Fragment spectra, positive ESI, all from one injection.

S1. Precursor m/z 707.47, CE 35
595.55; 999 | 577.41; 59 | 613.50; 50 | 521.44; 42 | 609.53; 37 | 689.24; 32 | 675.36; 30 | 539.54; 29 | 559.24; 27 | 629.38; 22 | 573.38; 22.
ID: Tentative composition C38H69NaO8P+. Another ion of the same compound would help confirm this. Elutes at 44.4 min.

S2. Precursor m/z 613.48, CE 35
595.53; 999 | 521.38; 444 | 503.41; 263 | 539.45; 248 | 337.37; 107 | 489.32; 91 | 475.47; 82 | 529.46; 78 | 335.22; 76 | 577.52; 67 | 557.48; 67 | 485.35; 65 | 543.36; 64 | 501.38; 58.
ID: Tentative composition C39H65O5+. Elutes at 44.4 min.

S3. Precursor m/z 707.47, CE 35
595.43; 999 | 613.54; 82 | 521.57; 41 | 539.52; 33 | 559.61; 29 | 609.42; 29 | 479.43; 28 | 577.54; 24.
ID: A weak lead: PA 35:3, C38H69O8P, [M+Na]+. Another ion of the same compound would help confirm this. Elutes at 44.5 min.

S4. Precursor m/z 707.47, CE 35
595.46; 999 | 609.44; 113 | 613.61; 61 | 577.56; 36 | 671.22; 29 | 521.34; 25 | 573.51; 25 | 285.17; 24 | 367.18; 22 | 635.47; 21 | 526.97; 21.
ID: Tentative composition C38H69NaO8P+. Another ion of the same compound would help confirm this. Elutes at 44.5 min.

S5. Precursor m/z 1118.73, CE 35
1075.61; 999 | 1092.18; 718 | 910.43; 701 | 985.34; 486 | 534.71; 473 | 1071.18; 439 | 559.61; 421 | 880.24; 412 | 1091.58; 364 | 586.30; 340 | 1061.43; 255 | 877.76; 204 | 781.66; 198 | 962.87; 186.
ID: Tentative composition C60H96N9O11+. Another ion of the same compound would help confirm this. Elutes at 44.8 min.

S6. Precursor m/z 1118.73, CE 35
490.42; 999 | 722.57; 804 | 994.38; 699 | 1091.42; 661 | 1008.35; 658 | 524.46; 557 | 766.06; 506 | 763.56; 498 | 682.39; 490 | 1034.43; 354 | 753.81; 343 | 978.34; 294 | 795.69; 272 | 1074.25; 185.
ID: Tentative composition C60H96N9O11+. Another ion of the same compound would help confirm this. Elutes at 45.0 min.

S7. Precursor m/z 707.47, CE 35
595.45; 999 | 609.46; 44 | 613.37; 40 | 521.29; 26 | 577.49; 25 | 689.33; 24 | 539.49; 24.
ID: A weak lead: PA 35:3, C38H69O8P, [M+Na]+. Another ion of the same compound would help confirm this. Elutes at 45.1 min.

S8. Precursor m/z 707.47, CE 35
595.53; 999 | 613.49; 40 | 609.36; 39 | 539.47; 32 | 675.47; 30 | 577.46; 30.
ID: Tentative composition C38H69NaO8P+. Another ion of the same compound would help confirm this. Elutes at 45.1 min.

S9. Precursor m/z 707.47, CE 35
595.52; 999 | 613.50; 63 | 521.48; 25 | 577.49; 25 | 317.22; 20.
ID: Tentative composition C38H69NaO8P+. Another ion of the same compound would help confirm this. Elutes at 45.2 min.

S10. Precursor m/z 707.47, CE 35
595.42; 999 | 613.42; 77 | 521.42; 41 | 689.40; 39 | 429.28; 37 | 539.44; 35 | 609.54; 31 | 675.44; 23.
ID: Tentative composition C38H69NaO8P+. Another ion of the same compound would help confirm this. Elutes at 45.2 min.

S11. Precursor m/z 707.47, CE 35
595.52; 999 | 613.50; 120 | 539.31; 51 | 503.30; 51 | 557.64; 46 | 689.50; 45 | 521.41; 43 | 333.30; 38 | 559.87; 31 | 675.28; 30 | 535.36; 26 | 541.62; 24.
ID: Tentative composition C38H69NaO8P+. Another ion of the same compound would help confirm this. Elutes at 45.3 min.

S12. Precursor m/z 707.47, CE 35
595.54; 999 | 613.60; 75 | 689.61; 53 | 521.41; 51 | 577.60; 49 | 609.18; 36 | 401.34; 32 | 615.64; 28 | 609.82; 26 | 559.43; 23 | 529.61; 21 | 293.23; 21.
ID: Tentative composition C38H69NaO8P+. Another ion of the same compound would help confirm this. Elutes at 45.3 min.

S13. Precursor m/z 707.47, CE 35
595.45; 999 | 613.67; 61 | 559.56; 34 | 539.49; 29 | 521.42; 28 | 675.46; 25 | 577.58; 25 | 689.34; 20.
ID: A weak lead: PA 35:3, C38H69O8P, [M+Na]+. Another ion of the same compound would help confirm this. Elutes at 45.3 min.

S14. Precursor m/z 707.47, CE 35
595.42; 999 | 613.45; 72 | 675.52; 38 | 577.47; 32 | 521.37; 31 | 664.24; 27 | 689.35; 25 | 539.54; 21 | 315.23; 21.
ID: Tentative composition C38H69NaO8P+. Another ion of the same compound would help confirm this. Elutes at 45.4 min.

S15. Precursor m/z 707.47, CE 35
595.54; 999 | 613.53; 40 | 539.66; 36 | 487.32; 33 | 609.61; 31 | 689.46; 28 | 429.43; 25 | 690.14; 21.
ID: Tentative composition C38H69NaO8P+. Another ion of the same compound would help confirm this. Elutes at 45.4 min.

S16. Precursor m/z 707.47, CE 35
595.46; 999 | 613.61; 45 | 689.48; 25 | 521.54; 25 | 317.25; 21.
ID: A weak lead: PA 35:3, C38H69O8P, [M+Na]+. Another ion of the same compound would help confirm this. Elutes at 45.4 min.

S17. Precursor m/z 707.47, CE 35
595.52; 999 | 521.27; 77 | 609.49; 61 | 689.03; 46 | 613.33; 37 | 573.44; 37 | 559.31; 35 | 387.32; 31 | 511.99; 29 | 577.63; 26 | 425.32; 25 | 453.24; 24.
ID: Tentative composition C38H69NaO8P+. Another ion of the same compound would help confirm this. Elutes at 45.5 min.

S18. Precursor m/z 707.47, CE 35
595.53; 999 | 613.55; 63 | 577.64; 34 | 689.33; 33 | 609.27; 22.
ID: Tentative composition C38H69NaO8P+. Another ion of the same compound would help confirm this. Elutes at 45.5 min.

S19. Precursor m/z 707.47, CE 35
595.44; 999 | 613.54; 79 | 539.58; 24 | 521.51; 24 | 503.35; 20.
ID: A weak lead: PA 35:3, C38H69O8P, [M+Na]+. Another ion of the same compound would help confirm this. Elutes at 45.5 min.

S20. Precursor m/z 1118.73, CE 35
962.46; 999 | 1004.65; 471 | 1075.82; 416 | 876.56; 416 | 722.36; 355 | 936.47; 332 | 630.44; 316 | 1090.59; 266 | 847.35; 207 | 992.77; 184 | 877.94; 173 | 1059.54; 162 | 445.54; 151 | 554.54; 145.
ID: Tentative composition C60H96N9O11+. Another ion of the same compound would help confirm this. Elutes at 45.5 min.

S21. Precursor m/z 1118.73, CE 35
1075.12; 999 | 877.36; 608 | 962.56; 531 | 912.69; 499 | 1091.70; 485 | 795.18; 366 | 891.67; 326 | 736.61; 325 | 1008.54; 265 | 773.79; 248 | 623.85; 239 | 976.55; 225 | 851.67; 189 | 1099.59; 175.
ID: Tentative composition C60H96N9O11+. Another ion of the same compound would help confirm this. Elutes at 45.6 min.

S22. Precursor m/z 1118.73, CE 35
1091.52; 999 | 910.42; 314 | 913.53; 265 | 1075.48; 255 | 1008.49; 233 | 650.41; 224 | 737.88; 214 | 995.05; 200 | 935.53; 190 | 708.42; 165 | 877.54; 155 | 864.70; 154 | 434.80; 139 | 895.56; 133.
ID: Tentative composition C60H96N9O11+. Another ion of the same compound would help confirm this. Elutes at 45.6 min.

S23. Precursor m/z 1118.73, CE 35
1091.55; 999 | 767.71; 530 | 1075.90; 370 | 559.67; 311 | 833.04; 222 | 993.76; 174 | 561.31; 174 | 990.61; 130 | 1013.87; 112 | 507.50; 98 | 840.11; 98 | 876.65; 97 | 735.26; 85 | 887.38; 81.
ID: Tentative composition C60H96N9O11+. Another ion of the same compound would help confirm this. Elutes at 45.7 min.

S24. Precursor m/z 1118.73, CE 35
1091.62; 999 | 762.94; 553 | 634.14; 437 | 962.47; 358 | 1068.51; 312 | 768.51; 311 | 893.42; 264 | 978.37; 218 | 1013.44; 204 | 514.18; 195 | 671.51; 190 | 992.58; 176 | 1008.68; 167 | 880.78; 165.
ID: Tentative composition C60H96N9O11+. Another ion of the same compound would help confirm this. Elutes at 45.7 min.

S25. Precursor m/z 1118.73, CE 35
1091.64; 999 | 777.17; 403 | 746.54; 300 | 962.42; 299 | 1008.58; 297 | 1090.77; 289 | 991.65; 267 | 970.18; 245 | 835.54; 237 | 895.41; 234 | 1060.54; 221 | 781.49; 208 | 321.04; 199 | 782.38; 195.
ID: Tentative composition C60H96N9O11+. Another ion of the same compound would help confirm this. Elutes at 45.7 min.

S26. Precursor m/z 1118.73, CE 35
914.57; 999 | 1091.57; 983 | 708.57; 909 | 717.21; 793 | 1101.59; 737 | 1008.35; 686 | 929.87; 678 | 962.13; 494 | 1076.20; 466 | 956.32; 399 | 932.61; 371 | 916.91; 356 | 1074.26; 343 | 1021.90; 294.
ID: Tentative composition C60H96N9O11+. Another ion of the same compound would help confirm this. Elutes at 45.8 min.

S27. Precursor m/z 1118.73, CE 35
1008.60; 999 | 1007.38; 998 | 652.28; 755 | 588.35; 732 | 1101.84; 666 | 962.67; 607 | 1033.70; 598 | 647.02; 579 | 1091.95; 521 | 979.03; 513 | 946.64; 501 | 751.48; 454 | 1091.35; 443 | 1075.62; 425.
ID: Tentative composition C60H96N9O11+. Another ion of the same compound would help confirm this. Elutes at 45.8 min.

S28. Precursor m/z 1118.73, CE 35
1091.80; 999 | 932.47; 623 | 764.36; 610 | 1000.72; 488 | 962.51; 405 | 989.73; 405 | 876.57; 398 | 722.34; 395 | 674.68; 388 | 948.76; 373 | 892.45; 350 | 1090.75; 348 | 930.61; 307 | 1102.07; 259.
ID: Tentative composition C60H96N9O11+. Another ion of the same compound would help confirm this. Elutes at 45.8 min.

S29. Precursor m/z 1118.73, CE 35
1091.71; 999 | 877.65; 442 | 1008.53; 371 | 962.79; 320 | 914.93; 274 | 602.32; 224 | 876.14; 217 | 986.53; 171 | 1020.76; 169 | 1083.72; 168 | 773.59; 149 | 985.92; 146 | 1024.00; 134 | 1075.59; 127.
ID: Tentative composition C60H96N9O11+. Another ion of the same compound would help confirm this. Elutes at 45.9 min.

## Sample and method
Source given for the study: Brassica oleracea var. capitata
Mass spectrometer: LTQ-FT (Thermo Fisher Scientific)
Run details: tissue: leaf; organism: Brassica oleracea var. capitata; cultivar: Kinkei201gou
Data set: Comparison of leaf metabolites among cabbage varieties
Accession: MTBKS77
